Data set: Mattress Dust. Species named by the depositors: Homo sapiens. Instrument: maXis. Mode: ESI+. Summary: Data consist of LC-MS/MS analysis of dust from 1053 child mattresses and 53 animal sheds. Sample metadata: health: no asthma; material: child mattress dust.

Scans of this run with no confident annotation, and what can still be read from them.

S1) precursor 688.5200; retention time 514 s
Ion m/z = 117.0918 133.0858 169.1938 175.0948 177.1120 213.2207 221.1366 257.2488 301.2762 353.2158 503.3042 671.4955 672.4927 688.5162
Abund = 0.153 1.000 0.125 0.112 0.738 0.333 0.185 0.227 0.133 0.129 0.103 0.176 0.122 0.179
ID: [M+NH4]+ of C34H70O12; a weak lead is CCCCCCCCCCCCOCCOCCOCCOCCOCCOCCOCCOCCOCCOCCOCCO or something close to it. Class: Organooxygen compounds. Estimated probability 0.61.
Possible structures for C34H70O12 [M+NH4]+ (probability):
- 61% CCCCCCCCCCCCOCCOCCOCCOCCOCCOCCOCCOCCOCCOCCOCCO
- 39% other
Peaks:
- 688.5162 = C34H74NO12+ precursor
- 672.4927 = C33H70NO12+ (CH4 lost)
- 671.4955 = C34H71O12+ (NH3 lost)
- 503.3042 = C22H47O12+
- 353.2158 = C16H33O8+
- 257.2488 = C16H33O2+
- 213.2207 = C14H29O+
- 175.0948 = C8H15O4+
- 169.1938 = C12H25+
- 117.0918 = C6H13O2+

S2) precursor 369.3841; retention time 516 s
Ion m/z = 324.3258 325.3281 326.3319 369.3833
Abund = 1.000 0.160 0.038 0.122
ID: [M+H]+ of C23H48N2O; probably Stearamidopropyl dimethylamine, CCCCCCCCCCCCCCCCCC(=O)NCCCN(C)C or a near isomer. Class: Fatty Acyls. Estimated probability 0.80.
Possible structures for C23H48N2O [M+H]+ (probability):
- 80% Stearamidopropyl dimethylamine, CCCCCCCCCCCCCCCCCC(=O)NCCCN(C)C
- 20% other
Peaks:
- 369.3833 = C23H49N2O+ precursor
- 324.3258 = C21H42NO+ (C2H7N lost)

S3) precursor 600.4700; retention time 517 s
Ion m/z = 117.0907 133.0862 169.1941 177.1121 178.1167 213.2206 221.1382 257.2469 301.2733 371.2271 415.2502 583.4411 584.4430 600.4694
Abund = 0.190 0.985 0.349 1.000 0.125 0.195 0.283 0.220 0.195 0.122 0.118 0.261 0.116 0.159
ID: [M+NH4]+ of C30H62O10; a weak lead is Polidocanol, CCCCCCCCCCCCOCCOCCOCCOCCOCCOCCOCCOCCOCCO or something close to it. Class: Organooxygen compounds. Estimated probability 0.58.
Possible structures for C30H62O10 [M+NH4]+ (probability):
- 58% Polidocanol, CCCCCCCCCCCCOCCOCCOCCOCCOCCOCCOCCOCCOCCO
- 42% other
Peaks:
- 600.4694 = C30H66NO10+ precursor
- 583.4411 = C30H63O10+ (NH3 lost)
- 415.2502 = C18H39O10+
- 371.2271 = C16H35O9+
- 301.2733 = C18H37O3+
- 257.2469 = C16H33O2+
- 213.2206 = C14H29O+
- 169.1941 = C12H25+
- 117.0907 = C6H13O2+

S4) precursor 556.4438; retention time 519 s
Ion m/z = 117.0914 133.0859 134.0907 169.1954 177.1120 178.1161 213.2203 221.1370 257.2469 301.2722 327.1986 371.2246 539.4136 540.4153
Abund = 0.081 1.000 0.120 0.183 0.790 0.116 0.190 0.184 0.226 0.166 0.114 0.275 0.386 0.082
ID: [M+NH4]+ of C28H58O9; a weak lead is Octaethylene glycol monododecyl ether, CCCCCCCCCCCCOCCOCCOCCOCCOCCOCCOCCOCCO or something close to it. Class: Organooxygen compounds. Estimated probability 0.60.
Possible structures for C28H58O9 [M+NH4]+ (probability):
- 60% Octaethylene glycol monododecyl ether, CCCCCCCCCCCCOCCOCCOCCOCCOCCOCCOCCOCCO
- 40% other
Peaks:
- 539.4136 = C28H59O9+ (NH3 lost)
- 371.2246 = C16H35O9+
- 327.1986 = C14H31O8+
- 301.2722 = C18H37O3+
- 257.2469 = C16H33O2+
- 213.2203 = C14H29O+
- 169.1954 = C12H25+
- 117.0914 = C6H13O2+

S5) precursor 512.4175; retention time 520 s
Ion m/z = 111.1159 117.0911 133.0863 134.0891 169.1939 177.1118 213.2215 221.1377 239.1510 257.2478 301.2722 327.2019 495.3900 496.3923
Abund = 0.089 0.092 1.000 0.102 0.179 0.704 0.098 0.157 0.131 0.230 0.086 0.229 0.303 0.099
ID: [M+NH4]+ of C26H54O8; a weak lead is Dodecylheptaglycol, CCCCCCCCCCCCOCCOCCOCCOCCOCCOCCOCCO or something close to it. Class: Organooxygen compounds. Estimated probability 0.64.
Possible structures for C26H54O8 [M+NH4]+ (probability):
- 64% Dodecylheptaglycol, CCCCCCCCCCCCOCCOCCOCCOCCOCCOCCOCCO
- 36% other
Peaks:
- 495.3900 = C26H55O8+ (NH3 lost)
- 327.2019 = C14H31O8+
- 257.2478 = C16H33O2+
- 213.2215 = C14H29O+
- 169.1939 = C12H25+
- 117.0911 = C6H13O2+
- 111.1159 = C8H15+

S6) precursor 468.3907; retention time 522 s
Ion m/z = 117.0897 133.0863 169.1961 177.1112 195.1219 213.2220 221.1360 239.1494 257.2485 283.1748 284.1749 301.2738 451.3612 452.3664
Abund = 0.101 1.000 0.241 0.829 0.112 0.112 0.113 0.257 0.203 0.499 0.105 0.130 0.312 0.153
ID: [M+NH4]+ of C24H50O7; a weak lead is Hexaethylene glycol monododecyl ether, CCCCCCCCCCCCOCCOCCOCCOCCOCCOCCO or something close to it. Class: Organooxygen compounds. Estimated probability 0.53.
Possible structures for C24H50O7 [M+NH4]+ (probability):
- 53% Hexaethylene glycol monododecyl ether, CCCCCCCCCCCCOCCOCCOCCOCCOCCOCCO
- 47% other
Peaks:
- 451.3612 = C24H51O7+ (NH3 lost)
- 283.1748 = C12H27O7+
- 257.2485 = C16H33O2+
- 239.1494 = C10H23O6+
- 213.2220 = C14H29O+
- 195.1219 = C8H19O5+
- 169.1961 = C12H25+
- 117.0897 = C6H13O2+

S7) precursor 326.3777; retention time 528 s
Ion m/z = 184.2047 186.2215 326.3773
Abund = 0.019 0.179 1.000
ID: [M]+ of C22H48N; a weak lead is Didecyl-dimethylammonium, CCCCCCCCCC[N+](C)(C)CCCCCCCCCC or something close to it. Class: Organonitrogen compounds. A better scan would help confirm this. Estimated probability 0.63.
Possible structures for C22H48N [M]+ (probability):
- 63% Didecyl-dimethylammonium, CCCCCCCCCC[N+](C)(C)CCCCCCCCCC
- 37% other
Peaks:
- 326.3773 = C22H48N+ precursor
- 186.2215 = C12H28N+
- 184.2047 = C12H26N+

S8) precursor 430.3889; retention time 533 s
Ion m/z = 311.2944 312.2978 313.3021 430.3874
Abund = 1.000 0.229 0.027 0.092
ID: [M]+ of C25H52NO4; a weak lead is bis(2-hydroxyethyl)-methyl-(2-octadecanoyloxyethyl)azanium, CCCCCCCCCCCCCCCCCC(=O)OCC[N+](C)(CCO)CCO or something close to it. Estimated probability 0.62.
Possible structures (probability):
- 62% bis(2-hydroxyethyl)-methyl-(2-octadecanoyloxyethyl)azanium, CCCCCCCCCCCCCCCCCC(=O)OCC[N+](C)(CCO)CCO as [M]+
- 4% 2-(2-prop-2-enoxyethoxy)ethyl octadecanoate, C=CCOCCOCCOC(=O)CCCCCCCCCCCCCCCCC as [M+NH4]+
- 3% 2-[2-[2-(methylamino)ethoxy]ethoxy]ethyl octadecanoate, CCCCCCCCCCCCCCCCCC(=O)OCCOCCOCCNC as [M+H]+
- 31% other
Peaks:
- 430.3874 = C25H52NO4+ precursor
- 311.2944 = C20H39O2+

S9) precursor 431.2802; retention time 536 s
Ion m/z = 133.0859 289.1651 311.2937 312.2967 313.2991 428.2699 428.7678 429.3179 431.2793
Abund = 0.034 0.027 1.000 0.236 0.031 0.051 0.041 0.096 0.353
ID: Tentative composition C26H39O5+. A better scan would help confirm this.

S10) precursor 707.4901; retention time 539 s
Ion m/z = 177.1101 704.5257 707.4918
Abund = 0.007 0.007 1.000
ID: Tentative composition C35H72NaO12+. This ion alone may not settle the call.

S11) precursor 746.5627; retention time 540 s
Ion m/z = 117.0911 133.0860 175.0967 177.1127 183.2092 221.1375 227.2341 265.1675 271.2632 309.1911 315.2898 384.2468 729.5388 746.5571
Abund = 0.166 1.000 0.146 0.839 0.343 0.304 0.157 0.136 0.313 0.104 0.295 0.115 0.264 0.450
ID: Tentative composition C37H80NO13+. Estimated probability 0.53.
Possible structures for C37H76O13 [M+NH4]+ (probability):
- 28% CCCCCCCCCCCCCOCCOCCOCCOCCOCCOCCOCCOCCOCCOCCOCCOCCO
- 4% CC(C)CCCCCCCCCCOCCOCCOCCOCCOCCOCCOCCOCCOCCOCCOCCOCCO
- 3% CCCCCCC(CCCCC)COCCOCCOCCOCCOCCOCCOCCOCCOCCOCCOCCOCCO
- 65% other
Peaks:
- 746.5571 = C37H80NO13+ precursor
- 729.5388 = C37H77O13+ (NH3 lost)
- 315.2898 = C19H39O3+
- 309.1911 = C14H29O7+
- 271.2632 = C17H35O2+
- 227.2341 = C15H31O+
- 183.2092 = C13H27+
- 175.0967 = C8H15O4+
- 117.0911 = C6H13O2+

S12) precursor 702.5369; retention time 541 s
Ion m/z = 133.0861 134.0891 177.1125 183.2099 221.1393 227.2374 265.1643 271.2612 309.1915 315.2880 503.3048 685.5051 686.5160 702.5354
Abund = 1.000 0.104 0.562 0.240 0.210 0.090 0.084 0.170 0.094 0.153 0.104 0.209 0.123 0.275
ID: [M+NH4]+ of C35H72O12; a weak lead is CCCCCCCCCCCCCOCCOCCOCCOCCOCCOCCOCCOCCOCCOCCOCCO or something close to it. Class: Organooxygen compounds. Estimated probability 0.51.
Possible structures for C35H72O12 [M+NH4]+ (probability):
- 41% CCCCCCCCCCCCCOCCOCCOCCOCCOCCOCCOCCOCCOCCOCCOCCO
- 7% CC(C)CCCCCCCCCCOCCOCCOCCOCCOCCOCCOCCOCCOCCOCCOCCO
- 52% other
Peaks:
- 702.5354 = C35H76NO12+ precursor
- 685.5051 = C35H73O12+ (NH3 lost)
- 503.3048 = C22H47O12+
- 315.2880 = C19H39O3+
- 309.1915 = C14H29O7+
- 271.2612 = C17H35O2+
- 265.1643 = C12H25O6+
- 227.2374 = C15H31O+
- 183.2099 = C13H27+

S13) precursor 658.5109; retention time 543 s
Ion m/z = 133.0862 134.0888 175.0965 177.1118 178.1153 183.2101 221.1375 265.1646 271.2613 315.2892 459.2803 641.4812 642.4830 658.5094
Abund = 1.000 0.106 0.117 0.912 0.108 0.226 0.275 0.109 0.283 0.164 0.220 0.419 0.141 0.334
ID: [M+NH4]+ of C33H68O11; a weak lead is C13-Alcohol-10-ethoxylate, CCCCCCCCCCCCCOCCOCCOCCOCCOCCOCCOCCOCCOCCOCCO or something close to it. Class: Organooxygen compounds. Estimated probability 0.52.
Possible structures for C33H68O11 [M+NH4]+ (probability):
- 41% C13-Alcohol-10-ethoxylate, CCCCCCCCCCCCCOCCOCCOCCOCCOCCOCCOCCOCCOCCOCCO
- 4% CC(C)CCCCCCCCCCOCCOCCOCCOCCOCCOCCOCCOCCOCCOCCO
- 55% other
Peaks:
- 658.5094 = C33H72NO11+ precursor
- 641.4812 = C33H69O11+ (NH3 lost)
- 459.2803 = C20H43O11+
- 315.2892 = C19H39O3+
- 271.2613 = C17H35O2+
- 265.1646 = C12H25O6+
- 183.2101 = C13H27+
- 175.0965 = C8H15O4+

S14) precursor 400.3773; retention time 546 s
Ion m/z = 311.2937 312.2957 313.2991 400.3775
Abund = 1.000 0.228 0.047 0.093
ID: [M]+ of C24H50NO3; a weak lead is 2-hydroxyethyl-dimethyl-(2-octadecanoyloxyethyl)azanium, CCCCCCCCCCCCCCCCCC(=O)OCC[N+](C)(C)CCO or something close to it. Estimated probability 0.59.
Possible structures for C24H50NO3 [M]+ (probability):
- 59% 2-hydroxyethyl-dimethyl-(2-octadecanoyloxyethyl)azanium, CCCCCCCCCCCCCCCCCC(=O)OCC[N+](C)(C)CCO
- 41% other
Peaks:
- 400.3775 = C24H50NO3+ precursor
- 311.2937 = C20H39O2+ (C4H11NO lost)

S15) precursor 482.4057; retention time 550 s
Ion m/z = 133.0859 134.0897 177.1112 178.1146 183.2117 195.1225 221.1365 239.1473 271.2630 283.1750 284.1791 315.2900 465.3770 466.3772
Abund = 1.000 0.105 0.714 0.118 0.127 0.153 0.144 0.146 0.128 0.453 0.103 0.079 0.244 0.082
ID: Likely formula C25H52O7 ([M+NH4]+, ion C25H56NO7+). Estimated probability 0.86.
Possible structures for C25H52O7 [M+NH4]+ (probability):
- 24% CCCCCCCCCCCCCOCCOCCOCCOCCOCCOCCO
- 8% CCCCCCCCCCCC(C)OCCOCCOCCOCCOCCOCCO (in silico)
- 68% other
Peaks:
- 466.3772 = C24H52NO7+ (CH4 lost)
- 465.3770 = C25H53O7+ (NH3 lost)
- 283.1750 = C12H27O7+
- 239.1473 = C10H23O6+
- 195.1225 = C8H19O5+
- 183.2117 = C13H27+

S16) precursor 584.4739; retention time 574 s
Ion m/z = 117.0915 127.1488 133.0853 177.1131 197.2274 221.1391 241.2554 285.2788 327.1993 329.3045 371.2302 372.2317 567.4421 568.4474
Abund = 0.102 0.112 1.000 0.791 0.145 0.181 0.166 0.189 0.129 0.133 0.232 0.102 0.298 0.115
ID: [M+NH4]+ of C30H62O9; a weak lead is CCCCCCCCCCCCCCOCCOCCOCCOCCOCCOCCOCCOCCO or something close to it. Class: Organooxygen compounds. Estimated probability 0.52.
Possible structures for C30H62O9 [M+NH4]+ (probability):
- 52% CCCCCCCCCCCCCCOCCOCCOCCOCCOCCOCCOCCOCCO
- 48% other
Peaks:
- 567.4421 = C30H63O9+ (NH3 lost)
- 371.2302 = C16H35O9+
- 327.1993 = C14H31O8+
- 285.2788 = C18H37O2+
- 197.2274 = C14H29+
- 127.1488 = C9H19+
- 117.0915 = C6H13O2+

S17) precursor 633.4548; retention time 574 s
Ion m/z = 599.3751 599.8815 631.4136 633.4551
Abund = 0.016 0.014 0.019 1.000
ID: Ion formula C32H66NaO10+; adduct and structure open. This ion alone may not settle the call.

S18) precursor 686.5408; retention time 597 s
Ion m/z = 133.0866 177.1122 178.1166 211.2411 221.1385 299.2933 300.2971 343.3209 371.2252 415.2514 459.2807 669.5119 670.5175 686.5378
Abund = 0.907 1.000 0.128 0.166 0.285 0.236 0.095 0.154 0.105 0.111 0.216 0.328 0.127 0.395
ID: Likely formula C35H72O11 ([M+NH4]+, ion C35H76NO11+). Estimated probability 0.82.
Possible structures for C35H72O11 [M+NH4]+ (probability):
- 45% CCCCCCCCCCCCCCCOCCOCCOCCOCCOCCOCCOCCOCCOCCOCCO
- 55% other
Peaks:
- 686.5378 = C35H76NO11+ precursor
- 669.5119 = C35H73O11+ (NH3 lost)
- 459.2807 = C20H43O11+
- 415.2514 = C18H39O10+
- 343.3209 = C21H43O3+
- 299.2933 = C19H39O2+
- 211.2411 = C15H31+

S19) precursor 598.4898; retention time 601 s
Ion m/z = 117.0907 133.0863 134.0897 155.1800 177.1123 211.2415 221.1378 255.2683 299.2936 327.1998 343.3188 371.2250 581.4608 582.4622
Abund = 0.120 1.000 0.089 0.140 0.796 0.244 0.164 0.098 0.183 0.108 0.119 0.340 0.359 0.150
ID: [M+NH4]+ of C31H64O9; a weak lead is CCCCCCCCCCCCCCCOCCOCCOCCOCCOCCOCCOCCOCCO or something close to it. Class: Organooxygen compounds. Estimated probability 0.51.
Possible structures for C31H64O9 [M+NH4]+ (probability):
- 41% CCCCCCCCCCCCCCCOCCOCCOCCOCCOCCOCCOCCOCCO
- 59% other
Peaks:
- 581.4608 = C31H65O9+ (NH3 lost)
- 371.2250 = C16H35O9+
- 327.1998 = C14H31O8+
- 299.2936 = C19H39O2+
- 255.2683 = C17H35O+
- 211.2415 = C15H31+
- 155.1800 = C11H23+
- 117.0907 = C6H13O2+

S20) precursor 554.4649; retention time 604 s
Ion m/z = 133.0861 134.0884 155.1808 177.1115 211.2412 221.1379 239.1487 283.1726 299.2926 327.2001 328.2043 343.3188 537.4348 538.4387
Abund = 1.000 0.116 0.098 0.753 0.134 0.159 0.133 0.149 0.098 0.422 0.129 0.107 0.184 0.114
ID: [M+NH4]+ of C29H60O8; a weak lead is CCCCCCCCCCCCCCCOCCOCCOCCOCCOCCOCCOCCO or something close to it. Class: Organooxygen compounds. Estimated probability 0.55.
Possible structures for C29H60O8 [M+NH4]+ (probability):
- 55% CCCCCCCCCCCCCCCOCCOCCOCCOCCOCCOCCOCCO
- 45% other
Peaks:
- 537.4348 = C29H61O8+ (NH3 lost)
- 327.2001 = C14H31O8+
- 299.2926 = C19H39O2+
- 283.1726 = C12H27O7+
- 239.1487 = C10H23O6+
- 211.2412 = C15H31+
- 155.1808 = C11H23+

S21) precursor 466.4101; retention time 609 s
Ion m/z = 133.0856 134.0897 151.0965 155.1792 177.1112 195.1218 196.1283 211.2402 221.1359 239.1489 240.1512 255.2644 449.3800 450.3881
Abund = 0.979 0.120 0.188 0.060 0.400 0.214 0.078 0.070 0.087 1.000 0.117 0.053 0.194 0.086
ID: [M+NH4]+ of C25H52O6; a weak lead is CCCCCCCCCCCCCCCOCCOCCOCCOCCOCCO or something close to it. Class: Organooxygen compounds. Estimated probability 0.54.
Possible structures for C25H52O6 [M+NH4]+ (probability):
- 54% CCCCCCCCCCCCCCCOCCOCCOCCOCCOCCO
- 46% other
Peaks:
- 449.3800 = C25H53O6+ (NH3 lost)
- 239.1489 = C10H23O6+
- 211.2402 = C15H31+
- 195.1218 = C8H19O5+
- 155.1792 = C11H23+
- 151.0965 = C6H15O4+

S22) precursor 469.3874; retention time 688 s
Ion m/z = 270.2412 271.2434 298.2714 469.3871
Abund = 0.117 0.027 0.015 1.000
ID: Tentative composition C26H54NaO5+. This ion alone may not settle the call.

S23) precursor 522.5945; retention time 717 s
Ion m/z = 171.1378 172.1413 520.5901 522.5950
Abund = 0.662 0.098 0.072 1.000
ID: Tentative composition C36H76N+.

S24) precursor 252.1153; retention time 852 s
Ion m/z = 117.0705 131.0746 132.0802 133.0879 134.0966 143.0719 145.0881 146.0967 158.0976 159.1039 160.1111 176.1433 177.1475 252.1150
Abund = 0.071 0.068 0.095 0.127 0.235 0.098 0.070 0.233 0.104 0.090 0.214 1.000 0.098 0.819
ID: Formula candidates: C14H19ClNO+, score 0.35; C12H18N3OS+, score 0.25.

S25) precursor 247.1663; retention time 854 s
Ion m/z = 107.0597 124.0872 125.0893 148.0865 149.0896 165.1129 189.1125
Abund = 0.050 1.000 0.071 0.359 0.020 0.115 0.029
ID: Tentative composition C12H19N6+. Estimated probability 0.74.
Peaks:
- 165.1129 = C8H13N4+ (C4H6N2 lost)
- 148.0865 = C8H10N3+ (C4H9N3 lost)
- 124.0872 = C6H10N3+
- 107.0597 = C6H7N2+
